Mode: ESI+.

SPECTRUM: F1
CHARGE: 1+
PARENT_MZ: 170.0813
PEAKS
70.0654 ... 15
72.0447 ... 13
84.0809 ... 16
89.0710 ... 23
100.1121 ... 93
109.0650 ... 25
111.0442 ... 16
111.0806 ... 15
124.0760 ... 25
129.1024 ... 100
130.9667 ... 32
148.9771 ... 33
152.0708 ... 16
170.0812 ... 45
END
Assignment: Composition C8H12NO3+; not identified further. This scan alone may not settle the call. Some main peaks are unassigned, so the spectrum may be mixed. Elutes at 0.6 min.

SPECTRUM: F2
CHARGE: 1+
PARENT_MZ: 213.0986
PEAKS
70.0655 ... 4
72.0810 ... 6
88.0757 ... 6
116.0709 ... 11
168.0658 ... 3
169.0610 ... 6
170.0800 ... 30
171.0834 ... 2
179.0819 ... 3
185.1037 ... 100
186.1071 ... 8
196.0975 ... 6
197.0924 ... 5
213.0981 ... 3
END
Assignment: [M+H]+ of C8H12N4O3; best candidate, uncertain: CN(C=O)c1c(N)n(C)c(=O)n(C)c1=O. Elutes at 0.7 min.
Candidates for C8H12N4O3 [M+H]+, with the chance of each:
CN(C=O)c1c(N)n(C)c(=O)n(C)c1=O, p=61%
something else, p=39%
Fragment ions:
72.0810 C4H10N+ (loss of C4H3N3O3)
88.0757 C4H10NO+ (loss of C4H3N3O2)
116.0709 C5H10NO2+ (loss of C3H3N3O)
169.0610 C7H9N2O3+ (loss of CH4N2)
170.0800 C6H10N4O2+•
185.1037 C7H13N4O2+ (loss of CO)
213.0981 C8H13N4O3+ precursor

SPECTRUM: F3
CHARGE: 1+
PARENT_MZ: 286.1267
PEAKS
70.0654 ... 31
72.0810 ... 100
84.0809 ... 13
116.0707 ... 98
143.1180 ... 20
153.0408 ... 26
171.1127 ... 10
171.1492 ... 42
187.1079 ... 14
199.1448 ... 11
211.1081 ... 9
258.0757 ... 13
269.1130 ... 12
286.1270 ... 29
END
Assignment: Tentative composition C11H21NNaO6+. This ion alone may not settle the call. Elutes at 0.5 min.
Fragment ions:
70.0654 C4H8N+
72.0810 C4H10N+
84.0809 C5H10N+
116.0707 C5H10NO2+ (loss of C6H11NaO4)
286.1270 C11H21NNaO6+ precursor

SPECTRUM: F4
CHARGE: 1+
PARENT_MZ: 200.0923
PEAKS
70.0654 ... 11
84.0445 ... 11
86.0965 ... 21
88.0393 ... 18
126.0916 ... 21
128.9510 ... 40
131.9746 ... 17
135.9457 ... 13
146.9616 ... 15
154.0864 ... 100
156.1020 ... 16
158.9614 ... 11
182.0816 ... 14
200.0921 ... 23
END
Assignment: Tentative composition C9H14NO4+. Likely class: Carboxylic acids and derivatives. Elutes at 0.6 min.
Fragment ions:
70.0654 C4H8N+ (loss of C5H6O4)
84.0445 C4H6NO+ (loss of C5H8O3)
86.0965 C5H12N+ (loss of C4H2O4)
88.0393 C3H6NO2+ (loss of C6H8O2)
126.0916 C7H12NO+ (loss of C2H2O3)
154.0864 C8H12NO2+ (loss of CH2O2)
156.1020 C8H14NO2+ (loss of CO2)
182.0816 C9H12NO3+ (loss of H2O)
200.0921 C9H14NO4+ precursor

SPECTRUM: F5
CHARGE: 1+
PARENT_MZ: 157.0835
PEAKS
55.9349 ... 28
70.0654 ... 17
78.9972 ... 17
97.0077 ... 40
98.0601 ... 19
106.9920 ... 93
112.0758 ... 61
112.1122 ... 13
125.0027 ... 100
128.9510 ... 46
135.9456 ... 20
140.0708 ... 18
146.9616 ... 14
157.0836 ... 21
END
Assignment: Fragments with one fitting formula: 112.0758 C6H10NO+, 98.0601 C5H8NO+. Elutes at 0.6 min.

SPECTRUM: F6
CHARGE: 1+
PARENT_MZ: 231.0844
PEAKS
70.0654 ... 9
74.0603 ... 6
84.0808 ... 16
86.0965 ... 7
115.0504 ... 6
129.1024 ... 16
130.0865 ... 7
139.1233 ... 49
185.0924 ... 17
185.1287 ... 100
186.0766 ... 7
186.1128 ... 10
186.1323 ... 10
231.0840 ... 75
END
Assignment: Fragments with one fitting formula: 115.0504 C4H7N2O2+, 84.0808 C5H10N+, 74.0603 C3H8NO+, 70.0654 C4H8N+. Often a marker: 84.0808 (lysine or pipecolate immonium); isomers are possible. Elutes at 0.6 min.

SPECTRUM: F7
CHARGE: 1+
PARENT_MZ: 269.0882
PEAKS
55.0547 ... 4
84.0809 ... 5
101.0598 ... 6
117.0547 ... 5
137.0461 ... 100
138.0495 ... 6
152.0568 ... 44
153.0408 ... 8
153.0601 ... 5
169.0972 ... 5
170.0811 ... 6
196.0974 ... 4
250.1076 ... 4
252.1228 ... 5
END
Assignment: [M+H]+ of C10H12N4O5; best candidate, uncertain: Inosine, O=c1nc[nH]c2c1ncn2C1OC(CO)C(O)C1O. Elutes at 0.4 min.
Candidates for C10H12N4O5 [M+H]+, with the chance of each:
Inosine, O=c1nc[nH]c2c1ncn2C1OC(CO)C(O)C1O, p=67%
Allopurinol riboside, OCC1OC(n2ncc3c(O)ncnc32)C(O)C1O, p=4%
something else, p=29%
Fragment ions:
55.0547 C4H7+
84.0809 C5H10N+ (loss of C5H3N3O5)
101.0598 C5H9O2+ (loss of C5H4N4O3)
117.0547 C5H9O3+ (loss of C5H4N4O2)
137.0461 C5H5N4O+ (loss of C5H8O4)
153.0408 C5H5N4O2+ (loss of C5H8O3)
169.0972 C8H13N2O2+ (loss of C2N2O3)
170.0811 C8H12NO3+ (loss of C2HN3O2)

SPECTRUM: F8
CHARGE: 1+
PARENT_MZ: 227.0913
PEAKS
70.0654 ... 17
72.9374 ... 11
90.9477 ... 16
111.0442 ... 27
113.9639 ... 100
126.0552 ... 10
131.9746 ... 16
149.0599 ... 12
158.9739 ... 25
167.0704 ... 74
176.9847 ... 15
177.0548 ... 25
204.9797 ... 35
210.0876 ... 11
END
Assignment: Neutral losses: C2H4O2 to 167.0704. Fragments with one fitting formula: 111.0442 C6H7O2+, 70.0654 C4H8N+. Often a marker: 70.0654 (proline immonium); isomers are possible. Elutes at 0.5 min.

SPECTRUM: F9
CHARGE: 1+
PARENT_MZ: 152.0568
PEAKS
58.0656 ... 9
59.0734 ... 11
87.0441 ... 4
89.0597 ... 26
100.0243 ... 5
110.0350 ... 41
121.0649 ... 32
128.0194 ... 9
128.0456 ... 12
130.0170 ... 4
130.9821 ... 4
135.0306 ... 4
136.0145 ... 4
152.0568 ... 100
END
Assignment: Composition C5H6N5O+; not identified further. Elutes at 0.4 min.

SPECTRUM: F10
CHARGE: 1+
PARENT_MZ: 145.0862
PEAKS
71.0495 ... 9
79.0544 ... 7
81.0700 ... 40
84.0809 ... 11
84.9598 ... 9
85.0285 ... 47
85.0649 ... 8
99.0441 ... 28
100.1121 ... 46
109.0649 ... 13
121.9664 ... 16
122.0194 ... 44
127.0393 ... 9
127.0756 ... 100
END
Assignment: Neutral losses: H2O to 127.0756, 2 H2O to 109.0649, C2H6O to 99.0441, CH2O2 + H2O to 81.0700. Fragments with one fitting formula: 127.0756 C7H11O2+, 99.0441 C5H7O2+, 85.0649 C5H9O+, 85.0285 C4H5O2+, 84.0809 C5H10N+, 81.0700 C6H9+, 79.0544 C6H7+, 71.0495 C4H7O+. Elutes at 0.6 min.

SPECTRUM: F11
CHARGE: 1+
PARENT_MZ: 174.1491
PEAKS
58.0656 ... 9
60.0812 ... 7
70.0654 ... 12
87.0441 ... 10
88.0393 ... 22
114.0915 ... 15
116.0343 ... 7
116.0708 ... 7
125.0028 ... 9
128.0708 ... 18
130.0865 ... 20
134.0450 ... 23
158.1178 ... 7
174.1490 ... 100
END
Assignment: Tentative composition C9H20NO2+. Elutes at 0.4 min.
Candidates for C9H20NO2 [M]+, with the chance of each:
Muscarine, CC1OC(C[N+](C)(C)C)CC1O, p=21%
4,4-dimethyl-2-propoxymorpholin-4-ium, CCCOC1C[N+](C)(C)CCO1, p=3%
something else, p=76%
Fragment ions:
58.0656 C3H8N+ (loss of C6H12O2)
60.0812 C3H10N+ (loss of C6H10O2)
70.0654 C4H8N+ (loss of C5H12O2)
87.0441 C4H7O2+ (loss of C5H13N)
88.0393 C3H6NO2+ (loss of C6H14)
114.0915 C6H12NO+ (loss of C3H8O)
116.0708 C5H10NO2+ (loss of C4H10)
130.0865 C6H12NO2+ (loss of C3H8)
158.1178 C8H16NO2+ (loss of CH4)
174.1490 C9H20NO2+ precursor

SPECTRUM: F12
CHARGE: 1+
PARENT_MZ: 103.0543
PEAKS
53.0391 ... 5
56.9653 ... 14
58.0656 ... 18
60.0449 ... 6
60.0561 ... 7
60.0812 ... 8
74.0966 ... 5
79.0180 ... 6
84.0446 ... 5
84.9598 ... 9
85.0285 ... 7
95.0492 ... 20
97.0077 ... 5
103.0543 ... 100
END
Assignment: Composition C8H7+; not identified further. This ion alone may not settle the call. Elutes at 0.5 min.

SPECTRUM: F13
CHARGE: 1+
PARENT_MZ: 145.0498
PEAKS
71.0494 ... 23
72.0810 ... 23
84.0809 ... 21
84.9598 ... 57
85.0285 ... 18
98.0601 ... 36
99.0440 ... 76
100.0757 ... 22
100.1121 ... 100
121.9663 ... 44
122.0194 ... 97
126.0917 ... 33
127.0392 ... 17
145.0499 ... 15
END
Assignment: Neutral losses: H2O to 127.0392, CH2O2 to 99.0440, C2H4O2 to 85.0285, C2H2O3 to 71.0494. Fragments with one fitting formula: 127.0392 C6H7O3+, 99.0440 C5H7O2+, 85.0285 C4H5O2+, 71.0494 C4H7O+. Elutes at 0.5 min.

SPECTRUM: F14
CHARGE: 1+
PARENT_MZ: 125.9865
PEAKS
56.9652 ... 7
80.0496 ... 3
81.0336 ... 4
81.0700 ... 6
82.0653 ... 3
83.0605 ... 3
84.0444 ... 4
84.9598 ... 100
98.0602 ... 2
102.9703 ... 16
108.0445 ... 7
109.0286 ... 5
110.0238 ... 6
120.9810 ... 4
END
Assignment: Likely calcium adduct ion: CaC3H4NO2+. Elutes at 0.5 min.

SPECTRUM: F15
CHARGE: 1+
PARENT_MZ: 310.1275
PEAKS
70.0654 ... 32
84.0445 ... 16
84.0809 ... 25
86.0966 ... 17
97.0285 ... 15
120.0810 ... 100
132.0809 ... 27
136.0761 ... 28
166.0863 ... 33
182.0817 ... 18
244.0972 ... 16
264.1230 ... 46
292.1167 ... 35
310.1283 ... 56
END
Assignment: Tentative composition C15H20NO6+. Elutes at 0.5 min.
Fragment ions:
70.0654 C4H8N+
84.0445 C4H6NO+
84.0809 C5H10N+
86.0966 C5H12N+
97.0285 C5H5O2+
120.0810 C8H10N+ (loss of C7H10O6)
132.0809 C9H10N+ (loss of C6H10O6)
136.0761 C8H10NO+ (loss of C7H10O5)
166.0863 C9H12NO2+ (loss of C6H8O4)
182.0817 C9H12NO3+ (loss of C6H8O3)
244.0972 C14H14NO3+ (loss of CH6O3)
264.1230 C14H18NO4+ (loss of CH2O2)
310.1283 C15H20NO6+ precursor

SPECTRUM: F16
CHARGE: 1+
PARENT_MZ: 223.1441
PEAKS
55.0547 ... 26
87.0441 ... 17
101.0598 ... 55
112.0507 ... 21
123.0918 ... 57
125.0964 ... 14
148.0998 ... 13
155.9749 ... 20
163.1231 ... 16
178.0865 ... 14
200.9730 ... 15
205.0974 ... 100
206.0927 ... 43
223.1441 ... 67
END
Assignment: Tentative composition C12H19N2O2+. Elutes at 0.5 min.
Fragment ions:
55.0547 C4H7+ (loss of C8H12N2O2)
87.0441 C4H7O2+ (loss of C8H12N2)
101.0598 C5H9O2+ (loss of C7H10N2)
123.0918 C7H11N2+ (loss of C5H8O2)
148.0998 C9H12N2+•
163.1231 C10H15N2+ (loss of C2H4O2)
178.0865 C10H12NO2+ (loss of C2H7N)
223.1441 C12H19N2O2+ precursor

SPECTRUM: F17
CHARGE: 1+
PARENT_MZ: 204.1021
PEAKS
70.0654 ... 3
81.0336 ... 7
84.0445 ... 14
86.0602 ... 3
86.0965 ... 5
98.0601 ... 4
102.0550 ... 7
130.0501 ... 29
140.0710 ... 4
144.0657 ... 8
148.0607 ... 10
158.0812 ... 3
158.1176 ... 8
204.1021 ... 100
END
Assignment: Tentative composition C12H14NO2+. This scan alone may not settle the call. Elutes at 0.4 min.

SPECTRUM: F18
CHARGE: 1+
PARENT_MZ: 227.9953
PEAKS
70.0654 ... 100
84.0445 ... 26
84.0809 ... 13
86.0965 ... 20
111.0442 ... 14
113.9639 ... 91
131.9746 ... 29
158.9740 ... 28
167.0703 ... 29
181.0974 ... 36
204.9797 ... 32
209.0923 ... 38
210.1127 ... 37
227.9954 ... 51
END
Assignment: No annotation. Elutes at 0.5 min.

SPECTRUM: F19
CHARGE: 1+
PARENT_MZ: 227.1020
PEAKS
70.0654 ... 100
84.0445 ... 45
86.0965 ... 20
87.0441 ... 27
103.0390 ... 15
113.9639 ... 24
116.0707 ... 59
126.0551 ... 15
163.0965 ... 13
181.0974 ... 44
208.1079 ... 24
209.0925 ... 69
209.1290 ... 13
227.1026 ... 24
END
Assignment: C10H15N2O4+; most likely C10H14N2O4 as [M+H]+. No structure assigned. Likely class: Carboxylic acids and derivatives. This scan alone may not settle the call. Elutes at 0.6 min.
Fragment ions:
70.0654 C4H8N+ (loss of C6H7NO4)
84.0445 C4H6NO+ (loss of C6H9NO3)
86.0965 C5H12N+ (loss of C5H3NO4)
87.0441 C4H7O2+ (loss of C6H8N2O2)
103.0390 C4H7O3+ (loss of C6H8N2O)
116.0707 C5H10NO2+ (loss of C5H5NO2)
126.0551 C6H8NO2+ (loss of C4H7NO2)
181.0974 C9H13N2O2+ (loss of CH2O2)
209.0925 C10H13N2O3+ (loss of H2O)
227.1026 C10H15N2O4+ precursor

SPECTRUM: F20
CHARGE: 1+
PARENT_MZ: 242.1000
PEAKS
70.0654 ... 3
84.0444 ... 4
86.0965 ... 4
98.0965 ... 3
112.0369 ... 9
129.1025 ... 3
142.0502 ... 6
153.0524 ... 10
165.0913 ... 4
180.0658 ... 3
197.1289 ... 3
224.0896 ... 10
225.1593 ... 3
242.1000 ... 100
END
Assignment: [M+Na]+ of C9H17NO5; probably pantothenic acid, CC(C)(CO)C(O)C(=O)NCCC(=O)O or a near isomer. Elutes at 0.6 min.
Candidates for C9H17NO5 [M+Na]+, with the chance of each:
pantothenic acid, CC(C)(CO)C(O)C(=O)NCCC(=O)O, p=48%
2-[(2,4-dihydroxy-3,3-dimethylbutanoyl)amino]propanoic acid, CC(NC(=O)C(O)C(C)(C)CO)C(=O)O, p=6%
something else, p=46%
Fragment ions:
70.0654 C4H8N+ (loss of C5H9NaO5)
84.0444 C4H6NO+ (loss of C5H11NaO4)
86.0965 C5H12N+ (loss of C4H5NaO5)
98.0965 C6H12N+ (loss of C3H5NaO5)
112.0369 C3H7NNaO2+ (loss of C6H10O3)
142.0502 C6H8NO3+ (loss of C3H9NaO2)
153.0524 C6H10NaO3+ (loss of C3H7NO2)
224.0896 C9H15NNaO4+ (loss of H2O)
242.1000 C9H17NNaO5+ precursor

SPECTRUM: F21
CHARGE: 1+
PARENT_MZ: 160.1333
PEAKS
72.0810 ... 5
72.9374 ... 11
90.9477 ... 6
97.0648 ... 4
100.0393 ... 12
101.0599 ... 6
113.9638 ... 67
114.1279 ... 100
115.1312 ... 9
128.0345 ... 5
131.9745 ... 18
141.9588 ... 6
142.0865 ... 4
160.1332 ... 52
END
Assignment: Composition C8H18NO2+; not identified further. Elutes at 0.5 min.

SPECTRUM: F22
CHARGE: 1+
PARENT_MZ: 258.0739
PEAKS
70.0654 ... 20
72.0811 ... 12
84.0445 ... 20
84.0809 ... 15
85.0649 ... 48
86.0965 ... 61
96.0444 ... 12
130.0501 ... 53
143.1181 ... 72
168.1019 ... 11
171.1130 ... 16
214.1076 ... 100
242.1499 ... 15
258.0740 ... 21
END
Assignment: Tentative composition C12H13NNaO4+. This ion alone may not settle the call. Elutes at 0.6 min.

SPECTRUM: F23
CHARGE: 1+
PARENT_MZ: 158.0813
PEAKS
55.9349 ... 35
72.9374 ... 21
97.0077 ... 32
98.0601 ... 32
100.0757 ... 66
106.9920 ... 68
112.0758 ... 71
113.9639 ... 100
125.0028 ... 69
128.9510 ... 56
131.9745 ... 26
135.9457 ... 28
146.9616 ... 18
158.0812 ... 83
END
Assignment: C7H12NO3+; most likely C7H11NO3 as [M+H]+. No structure assigned. Some main peaks are unassigned, so the spectrum may be mixed. Elutes at 0.6 min.

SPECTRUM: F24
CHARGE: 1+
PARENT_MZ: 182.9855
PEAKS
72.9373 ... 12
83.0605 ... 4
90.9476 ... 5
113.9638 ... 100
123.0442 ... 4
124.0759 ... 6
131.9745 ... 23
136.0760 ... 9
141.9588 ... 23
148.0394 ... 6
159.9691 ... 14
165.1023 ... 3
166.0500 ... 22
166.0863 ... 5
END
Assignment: Likely inorganic or metal-containing ion. Elutes at 0.4 min.

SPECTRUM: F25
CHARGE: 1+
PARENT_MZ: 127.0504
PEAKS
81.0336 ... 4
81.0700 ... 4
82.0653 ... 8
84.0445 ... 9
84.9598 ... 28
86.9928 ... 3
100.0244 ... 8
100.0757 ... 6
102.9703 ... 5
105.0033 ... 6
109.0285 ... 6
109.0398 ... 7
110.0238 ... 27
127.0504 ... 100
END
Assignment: Composition C5H7N2O2+; not identified further. Elutes at 0.5 min.

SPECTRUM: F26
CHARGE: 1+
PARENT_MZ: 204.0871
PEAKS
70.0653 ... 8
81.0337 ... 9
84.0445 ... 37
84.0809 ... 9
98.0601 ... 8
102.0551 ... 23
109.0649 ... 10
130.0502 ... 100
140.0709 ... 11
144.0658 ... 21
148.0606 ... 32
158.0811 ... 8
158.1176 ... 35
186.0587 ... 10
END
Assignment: Tentatively 2-(propanoylamino)pentanedioic acid, CCC(=O)NC(CCC(=O)O)C(=O)O or a related isomer (C8H13NO5, [M+H]+). Likely class: Carboxylic acids and derivatives. Elutes at 0.5 min.
Candidates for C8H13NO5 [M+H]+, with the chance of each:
2-(propanoylamino)pentanedioic acid, CCC(=O)NC(CCC(=O)O)C(=O)O, p=42%
something else, p=58%
Fragment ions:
70.0653 C4H8N+ (loss of C4H6O5)
81.0337 C5H5O+ (loss of C3H9NO4)
84.0445 C4H6NO+ (loss of C4H8O4)
84.0809 C5H10N+ (loss of C3H4O5)
98.0601 C5H8NO+ (loss of C3H6O4)
102.0551 C4H8NO2+ (loss of C4H6O3)
109.0649 C7H9O+ (loss of CH5NO4)
130.0502 C5H8NO3+ (loss of C3H6O2)
140.0709 C7H10NO2+ (loss of CH2O2 + H2O)
144.0658 C6H10NO3+ (loss of C2H4O2)
148.0606 C5H10NO4+ (loss of C3H4O)
158.0811 C7H12NO3+ (loss of CH2O2)

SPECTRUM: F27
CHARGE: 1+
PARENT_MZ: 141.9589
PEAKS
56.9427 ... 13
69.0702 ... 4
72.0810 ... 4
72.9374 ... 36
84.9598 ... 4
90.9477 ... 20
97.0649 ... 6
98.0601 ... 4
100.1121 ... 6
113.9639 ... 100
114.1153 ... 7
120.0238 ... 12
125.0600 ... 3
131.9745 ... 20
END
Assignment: Likely inorganic or metal-containing ion. Elutes at 0.5 min.

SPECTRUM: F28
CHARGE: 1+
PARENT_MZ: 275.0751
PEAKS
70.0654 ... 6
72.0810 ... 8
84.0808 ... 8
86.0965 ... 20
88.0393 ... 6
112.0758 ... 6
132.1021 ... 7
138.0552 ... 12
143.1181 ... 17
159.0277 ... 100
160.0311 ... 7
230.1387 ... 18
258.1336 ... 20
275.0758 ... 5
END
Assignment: Likely Deoxyinosine, O=c1[nH]cnc2c1ncn2C1CC(O)C(CO)O1 (C10H12N4O4, [M+Na]+). Likely class: Purine nucleosides. Elutes at 0.4 min.
Candidates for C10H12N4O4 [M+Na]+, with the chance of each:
Deoxyinosine, O=c1[nH]cnc2c1ncn2C1CC(O)C(CO)O1, p=70%
something else, p=30%
Fragment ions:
70.0654 C4H8N+
72.0810 C4H10N+
84.0808 C5H10N+ (loss of C5H2N3NaO4)
88.0393 C3H6NO2+ (loss of C7H6N3NaO2)
112.0758 C6H10NO+ (loss of C4H2N3NaO3)
138.0552 C7H8NO2+ (loss of C3H4N3NaO2)
159.0277 C5H4N4NaO+ (loss of C5H8O3)
275.0758 C10H12N4NaO4+ precursor

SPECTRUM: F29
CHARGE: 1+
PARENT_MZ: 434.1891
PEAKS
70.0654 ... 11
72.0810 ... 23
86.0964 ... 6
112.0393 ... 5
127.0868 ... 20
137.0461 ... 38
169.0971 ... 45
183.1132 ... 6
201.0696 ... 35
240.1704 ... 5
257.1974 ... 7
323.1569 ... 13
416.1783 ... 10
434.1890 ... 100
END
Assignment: C17H32N5O4S2+; most likely C17H31N5O4S2 as [M+H]+. No structure assigned. Elutes at 0.4 min.
Fragment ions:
70.0654 C4H8N+
72.0810 C4H10N+
86.0964 C5H12N+
112.0393 C5H6NO2+
127.0868 C6H11N2O+
169.0971 C8H13N2O2+
183.1132 C9H15N2O2+
240.1704 C12H22N3O2+ (loss of C5H10N2O2S2)
257.1974 C12H25N4O2+ (loss of C5H7NO2S2)
323.1569 C12H27N4O2S2+ (loss of C5H5NO2)
416.1783 C17H30N5O3S2+ (loss of H2O)
434.1890 C17H32N5O4S2+ precursor
